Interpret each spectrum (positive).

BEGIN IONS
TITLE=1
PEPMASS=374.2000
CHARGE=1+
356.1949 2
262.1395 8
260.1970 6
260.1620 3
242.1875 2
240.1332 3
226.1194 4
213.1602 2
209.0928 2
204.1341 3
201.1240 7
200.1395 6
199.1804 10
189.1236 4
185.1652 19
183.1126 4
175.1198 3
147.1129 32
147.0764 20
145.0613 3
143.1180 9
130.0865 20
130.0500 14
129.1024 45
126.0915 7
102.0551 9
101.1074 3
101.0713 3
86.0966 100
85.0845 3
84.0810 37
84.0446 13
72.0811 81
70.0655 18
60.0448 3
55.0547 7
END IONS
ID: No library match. No confident formula. Low-mass fragments fit 147.1129 C6H15N2O2+, 147.0764 C5H11N2O3+, 143.1180 C7H15N2O+, 130.0865 C6H12NO2+, 130.0500 C5H8NO3+, 129.1024 C6H13N2O+, 126.0915 C7H12NO+, 102.0551 C4H8NO2+, 86.0966 C5H12N+, 84.0810 C5H10N+, 84.0446 C4H6NO+, 72.0811 C4H10N+, 70.0655 C4H8N+, 55.0547 C4H7+. Commonly read as 86.0966 (leucine or isoleucine immonium), 84.0810 (lysine or pipecolate immonium), 70.0655 (proline immonium), though other structures fit. Elutes at 0.4 min.

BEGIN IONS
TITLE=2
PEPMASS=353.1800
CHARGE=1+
353.1802 100 C14H26N4NaO5+ (precursor)
283.1463 4
282.1422 53 C11H21N3NaO4+ (C3H5NO lost)
280.8962 4
237.1351 19 C11H17N4O2+
209.1403 32 C10H17N4O+
192.1146 4
182.0819 6 C9H12NO3+
169.0586 6 C5H10N2NaO3+
156.0767 5 C6H10N3O2+
151.0481 4 C5H8N2NaO2+
136.0756 9 C8H10NO+
130.0867 8 C6H12NO2+
129.1017 28 C6H13N2O+
121.0226 4
120.0814 7 C8H10N+
112.0367 4 C3H7NNaO2+
110.0715 43 C5H8N3+
102.0553 4 C4H8NO2+
87.0557 4 C3H7N2O+
86.0967 15 C5H12N+
84.0810 25 C5H10N+
84.0444 8 C4H6NO+
74.0602 7 C3H8NO+
72.0811 10 C4H10N+
70.0655 6 C4H8N+
62.9887 4
59.9223 3
END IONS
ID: Likely formula C14H26N4O5 ([M+Na]+, ion C14H26N4NaO5+). Elutes at 0.4 min.

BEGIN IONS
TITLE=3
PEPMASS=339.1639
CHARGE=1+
339.1646 100 C13H24N4NaO5+ (precursor)
294.1432 5 C12H21N3NaO4+ (CH3NO lost)
268.1267 23 C10H19N3NaO4+ (C3H5NO lost)
264.1320 3 C11H19N3NaO3+ (C2H5NO2 lost)
240.0966 18 C8H15N3NaO4+ (C5H9NO lost)
235.1447 10
223.1546 3
169.0587 4 C5H10N2NaO3+
142.0476 3 C4H9NNaO3+
139.9947 2 C3H3NNaO4+
136.0760 26 C8H10NO+
129.1023 10 C6H13N2O+
120.0810 15 C8H10N+
110.0713 18 C5H8N3+
90.9558 2
86.0965 12 C5H12N+
84.0810 10 C5H10N+
84.0445 6 C4H6NO+
73.0662 2
72.0810 14 C4H10N+
70.0655 11 C4H8N+
60.0450 3 C2H6NO+
END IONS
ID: Likely formula C13H24N4O5 ([M+Na]+, ion C13H24N4NaO5+). A better scan would help confirm this. Elutes at 0.4 min.

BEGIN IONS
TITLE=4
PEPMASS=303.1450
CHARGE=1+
303.1454 11 C15H19N4O3+ (precursor)
285.1340 9 C15H17N4O2+ (H2O lost)
257.1407 5 C14H17N4O+ (CH2O2 lost)
212.1192 3
175.1195 3
158.0927 1
156.0772 11 C6H10N3O2+
141.0658 1
138.0661 5 C6H8N3O+
133.0608 1
130.0866 1
129.1024 5 C6H13N2O+
120.0810 1
116.0708 2
110.0714 100 C5H8N3+
93.0445 1
86.0968 7 C5H12N+
84.0809 5 C5H10N+
84.0447 2
83.0605 4
72.0811 11 C4H10N+
70.0655 7 C4H8N+
END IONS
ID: Tentatively Histidinyl-Phenylalanine, NC(Cc1cnc[nH]1)C(=O)NC(Cc1ccccc1)C(=O)O or a related isomer (C15H18N4O3, [M+H]+). Class: Carboxylic acids and derivatives. Elutes at 0.4 min.
Structure candidates for C15H18N4O3 [M+H]+, most likely first: Histidinyl-Phenylalanine, NC(Cc1cnc[nH]1)C(=O)NC(Cc1ccccc1)C(=O)O: 0.34; Phe-his, NC(Cc1ccccc1)C(=O)NC(Cc1cnc[nH]1)C(=O)O: 0.05; not listed: 0.61

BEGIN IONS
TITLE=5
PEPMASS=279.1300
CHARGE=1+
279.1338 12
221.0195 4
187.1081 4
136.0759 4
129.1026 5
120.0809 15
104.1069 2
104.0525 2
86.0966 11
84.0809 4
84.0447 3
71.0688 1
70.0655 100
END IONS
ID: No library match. Formula candidates: C9H19N4O6+, score 0.79. The first would be C9H18N4O6 as [M+H]+. If C9H19N4O6+: peaks explained: 187.1081 C8H15N2O3+, 129.1026 C6H13N2O+, 120.0809 C8H10N+, 86.0966 C5H12N+, 70.0655 C4H8N+. Elutes at 0.4 min.

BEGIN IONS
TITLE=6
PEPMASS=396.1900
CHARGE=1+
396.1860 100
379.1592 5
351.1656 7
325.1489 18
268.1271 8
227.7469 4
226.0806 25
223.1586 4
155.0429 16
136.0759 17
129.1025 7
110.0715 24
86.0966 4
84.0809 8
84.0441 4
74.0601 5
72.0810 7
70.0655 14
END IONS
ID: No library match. No confident formula. Low-mass fragments fit 136.0759 C8H10NO+, 129.1025 C6H13N2O+, 110.0715 C5H8N3+, 86.0966 C5H12N+, 84.0809 C5H10N+, 84.0441 C4H6NO+, 74.0601 C3H8NO+, 72.0810 C4H10N+, 70.0655 C4H8N+. Commonly read as 136.0759 (tyrosine immonium), 110.0715 (histidine immonium), 84.0809 (lysine or pipecolate immonium), though other structures fit. Elutes at 0.4 min.

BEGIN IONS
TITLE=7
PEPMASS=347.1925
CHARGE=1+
329.1836 12 C14H25N4O5+ (H2O lost)
235.0931 6 C8H15N2O6+
228.1348 4 C10H18N3O3+
217.0825 12 C8H13N2O5+
216.0984 6 C8H14N3O4+
215.1395 5 C10H19N2O3+
201.1244 6 C9H17N2O3+
189.1237 3
187.1446 12 C9H19N2O2+
183.1124 5 C9H15N2O2+
177.0873 5 C6H13N2O4+
173.1294 24 C8H17N2O2+
171.1497 16 C9H19N2O+
171.1127 4 C8H15N2O2+
159.0769 4
148.0610 3
147.1129 12 C6H15N2O2+
147.0767 16 C5H11N2O3+
143.1177 5 C7H15N2O+
141.0656 4
136.0619 100
130.1064 3
130.0865 4
130.0500 17 C5H8NO3+
129.1026 25 C6H13N2O+
120.0658 6 C4H10NO3+
119.0817 4 C4H11N2O2+
102.0550 5 C4H8NO2+
101.0711 3
86.0966 66 C5H12N+
84.0809 23 C5H10N+
84.0448 15 C4H6NO+
74.0604 16 C3H8NO+
72.0812 56 C4H10N+
70.0655 18 C4H8N+
60.0448 5 C2H6NO+
END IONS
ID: The ion is C14H27N4O6+. Elutes at 0.4 min.

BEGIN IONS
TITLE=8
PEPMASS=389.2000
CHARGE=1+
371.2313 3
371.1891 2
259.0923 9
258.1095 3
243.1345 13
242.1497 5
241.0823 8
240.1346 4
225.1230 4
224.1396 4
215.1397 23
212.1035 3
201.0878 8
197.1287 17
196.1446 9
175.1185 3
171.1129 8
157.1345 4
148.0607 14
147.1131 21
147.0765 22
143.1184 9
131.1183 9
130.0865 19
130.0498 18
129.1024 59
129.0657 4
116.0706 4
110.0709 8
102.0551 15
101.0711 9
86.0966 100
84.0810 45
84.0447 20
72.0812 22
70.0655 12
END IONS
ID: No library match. No confident formula. Low-mass fragments fit 171.1129 C8H15N2O2+, 148.0607 C5H10NO4+, 147.1131 C6H15N2O2+, 147.0765 C5H11N2O3+, 143.1184 C7H15N2O+, 131.1183 C6H15N2O+, 130.0865 C6H12NO2+, 130.0498 C5H8NO3+, 129.1024 C6H13N2O+, 110.0709 C5H8N3+, 102.0551 C4H8NO2+, 101.0711 C4H9N2O+, 86.0966 C5H12N+, 84.0810 C5H10N+, 84.0447 C4H6NO+, 72.0812 C4H10N+, 70.0655 C4H8N+. Commonly read as 86.0966 (leucine or isoleucine immonium), 84.0810 (lysine or pipecolate immonium), 84.0447 (glutamate or glutamine fragment), though other structures fit. Elutes at 0.4 min.

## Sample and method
Organism or sample type: Mus musculus
MS platform: Q Exactive
This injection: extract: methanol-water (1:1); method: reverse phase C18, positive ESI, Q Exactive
Data set: ABX 3D Mouse Plates 1-16
